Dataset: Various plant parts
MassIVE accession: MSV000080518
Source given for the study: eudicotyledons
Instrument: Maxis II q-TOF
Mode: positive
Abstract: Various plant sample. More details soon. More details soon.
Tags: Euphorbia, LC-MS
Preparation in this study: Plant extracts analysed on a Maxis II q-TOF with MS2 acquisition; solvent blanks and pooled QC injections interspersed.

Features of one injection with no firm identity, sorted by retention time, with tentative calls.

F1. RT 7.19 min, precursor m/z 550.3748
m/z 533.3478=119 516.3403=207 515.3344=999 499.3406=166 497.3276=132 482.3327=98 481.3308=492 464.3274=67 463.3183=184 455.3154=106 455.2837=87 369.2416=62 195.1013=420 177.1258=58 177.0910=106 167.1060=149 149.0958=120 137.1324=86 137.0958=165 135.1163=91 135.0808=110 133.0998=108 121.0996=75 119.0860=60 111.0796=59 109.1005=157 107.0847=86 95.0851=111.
Ion formula probably C31H52NO7+.

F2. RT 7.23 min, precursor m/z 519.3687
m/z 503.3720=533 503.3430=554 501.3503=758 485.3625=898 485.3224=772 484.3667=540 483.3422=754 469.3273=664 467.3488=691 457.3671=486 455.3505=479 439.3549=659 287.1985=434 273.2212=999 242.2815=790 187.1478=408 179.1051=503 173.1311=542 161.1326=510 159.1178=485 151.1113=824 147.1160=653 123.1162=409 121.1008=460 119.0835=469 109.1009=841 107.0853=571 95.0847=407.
Ion formula probably C31H51O6+.

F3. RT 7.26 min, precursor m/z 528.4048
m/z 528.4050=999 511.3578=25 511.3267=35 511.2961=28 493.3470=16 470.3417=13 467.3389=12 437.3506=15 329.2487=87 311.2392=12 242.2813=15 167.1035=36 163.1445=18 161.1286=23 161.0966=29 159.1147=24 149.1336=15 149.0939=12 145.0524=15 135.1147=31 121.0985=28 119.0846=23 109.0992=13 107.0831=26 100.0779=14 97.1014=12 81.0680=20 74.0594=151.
Ion formula probably C33H54NO4+.
